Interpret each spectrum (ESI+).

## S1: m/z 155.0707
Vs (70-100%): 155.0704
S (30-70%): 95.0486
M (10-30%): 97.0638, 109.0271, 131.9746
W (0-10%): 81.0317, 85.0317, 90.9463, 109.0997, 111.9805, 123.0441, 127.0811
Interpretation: Ion C8H11O3+, likely [M+H]+ of C8H10O3; structure open. RT = 277 s

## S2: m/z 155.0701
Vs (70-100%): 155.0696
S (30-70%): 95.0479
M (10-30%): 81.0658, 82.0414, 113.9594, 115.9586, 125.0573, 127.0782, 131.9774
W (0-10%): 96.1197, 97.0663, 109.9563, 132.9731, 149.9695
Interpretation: Ion C8H11O3+, likely [M+H]+ of C8H10O3; structure open. RT = 269 s

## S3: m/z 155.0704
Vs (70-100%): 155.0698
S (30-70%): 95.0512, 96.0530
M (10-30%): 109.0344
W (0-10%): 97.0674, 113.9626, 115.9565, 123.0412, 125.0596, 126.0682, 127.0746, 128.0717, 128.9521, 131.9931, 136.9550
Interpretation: Ion formula C8H11O3+; adduct and structure open. A better scan would help confirm this. RT = 267 s

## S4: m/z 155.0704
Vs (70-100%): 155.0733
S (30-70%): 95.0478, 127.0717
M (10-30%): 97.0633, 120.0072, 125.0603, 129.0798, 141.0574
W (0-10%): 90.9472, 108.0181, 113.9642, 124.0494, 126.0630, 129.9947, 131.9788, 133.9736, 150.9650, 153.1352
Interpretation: Losses from the precursor: CH2O to 125.0603. Low-mass fragments fit 125.0603 C7H9O2+. No formula scored well. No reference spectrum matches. RT = 264 s

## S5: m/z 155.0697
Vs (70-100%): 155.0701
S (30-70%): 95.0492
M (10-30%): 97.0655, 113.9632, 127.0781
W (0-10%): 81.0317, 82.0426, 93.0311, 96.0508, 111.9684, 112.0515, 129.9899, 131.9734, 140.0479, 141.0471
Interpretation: Best ion formula, uncertain: C8H11O3+. A better scan would help confirm this. RT = 271 s

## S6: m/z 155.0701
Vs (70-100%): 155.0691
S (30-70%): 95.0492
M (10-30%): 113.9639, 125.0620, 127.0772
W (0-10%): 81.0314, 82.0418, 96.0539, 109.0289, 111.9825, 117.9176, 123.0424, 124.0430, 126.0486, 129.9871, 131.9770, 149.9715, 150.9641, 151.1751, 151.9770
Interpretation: Best ion formula, uncertain: C8H11O3+. RT = 274 s

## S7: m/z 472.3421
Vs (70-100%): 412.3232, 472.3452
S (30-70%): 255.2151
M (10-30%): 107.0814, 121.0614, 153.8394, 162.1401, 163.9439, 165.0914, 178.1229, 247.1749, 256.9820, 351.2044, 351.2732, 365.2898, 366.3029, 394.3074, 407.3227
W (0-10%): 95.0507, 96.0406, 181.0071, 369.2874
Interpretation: Low-mass fragments fit 165.0914 C10H13O2+. No formula scored well. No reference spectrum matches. RT = 281 s

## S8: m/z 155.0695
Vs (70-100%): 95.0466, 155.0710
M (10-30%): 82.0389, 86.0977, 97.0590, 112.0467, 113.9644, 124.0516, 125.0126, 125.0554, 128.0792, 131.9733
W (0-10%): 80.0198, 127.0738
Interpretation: Losses from the precursor: CO to 127.0738. Low-mass fragments fit 82.0389 C3H4N3+. No formula scored well. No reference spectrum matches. RT = 280 s

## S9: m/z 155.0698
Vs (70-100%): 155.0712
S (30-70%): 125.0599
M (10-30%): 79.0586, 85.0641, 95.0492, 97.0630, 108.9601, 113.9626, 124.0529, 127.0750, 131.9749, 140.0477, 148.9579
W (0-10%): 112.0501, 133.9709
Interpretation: Best ion formula, uncertain: C8H11O3+. A better scan would help confirm this. RT = 266 s

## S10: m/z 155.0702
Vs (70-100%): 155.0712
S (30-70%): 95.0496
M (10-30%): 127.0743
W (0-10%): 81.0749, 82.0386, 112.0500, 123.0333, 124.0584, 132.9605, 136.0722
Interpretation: Ion C8H11O3+, likely [M+H]+ of C8H10O3; structure open. Estimated probability 0.71. RT = 267 s.
Peaks:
95.0496 C6H7O+ loss of C2H4O2
127.0743 C7H11O2+ loss of CO
155.0712 C8H11O3+ precursor
Candidates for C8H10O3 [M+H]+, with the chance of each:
4-methoxy-2,2-dimethylcyclopent-4-ene-1,3-dione, COC1=CC(=O)C(C)(C)C1=O, p=11%
other, p=89%

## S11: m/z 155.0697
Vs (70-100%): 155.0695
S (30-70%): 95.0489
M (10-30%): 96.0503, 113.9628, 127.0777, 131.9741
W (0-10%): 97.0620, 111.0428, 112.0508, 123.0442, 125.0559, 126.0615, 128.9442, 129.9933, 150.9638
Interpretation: Ion formula C8H11O3+; adduct and structure open. A better scan would help confirm this. RT = 282 s

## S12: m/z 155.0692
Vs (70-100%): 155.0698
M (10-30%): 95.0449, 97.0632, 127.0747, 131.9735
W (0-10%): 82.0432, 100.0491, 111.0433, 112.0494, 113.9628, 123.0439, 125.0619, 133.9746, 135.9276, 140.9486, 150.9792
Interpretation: Ion formula C8H11O3+; adduct and structure open. A better scan would help confirm this. RT = 265 s

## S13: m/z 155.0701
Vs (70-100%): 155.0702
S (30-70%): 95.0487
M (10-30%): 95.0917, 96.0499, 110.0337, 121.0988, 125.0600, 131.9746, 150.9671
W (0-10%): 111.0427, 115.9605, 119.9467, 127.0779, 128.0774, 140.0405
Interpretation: Ion C8H11O3+, likely [M+H]+ of C8H10O3; structure open. RT = 283 s

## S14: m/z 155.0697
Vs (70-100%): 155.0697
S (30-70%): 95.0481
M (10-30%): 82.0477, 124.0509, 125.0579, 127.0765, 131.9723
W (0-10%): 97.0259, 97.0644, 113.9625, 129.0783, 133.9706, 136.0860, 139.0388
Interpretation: Best ion formula, uncertain: C8H11O3+. RT = 272 s

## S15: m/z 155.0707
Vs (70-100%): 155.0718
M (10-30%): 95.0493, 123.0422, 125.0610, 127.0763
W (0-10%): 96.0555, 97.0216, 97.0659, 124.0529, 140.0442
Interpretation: Losses from the precursor: CO to 127.0763, CH2O to 125.0610, C2H4O2 to 95.0493. Low-mass fragments fit 95.0493 C6H7O+. No formula scored well. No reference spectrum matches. RT = 272 s

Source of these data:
Species: Homo sapiens
MS platform: maXis
Study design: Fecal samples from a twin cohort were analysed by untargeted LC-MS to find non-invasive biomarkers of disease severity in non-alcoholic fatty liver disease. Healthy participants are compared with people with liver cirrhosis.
Extract: methanol-water (1:1)
Method: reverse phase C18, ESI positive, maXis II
Clinical group: healthy
Material: feces
Dataset: twin study
MassIVE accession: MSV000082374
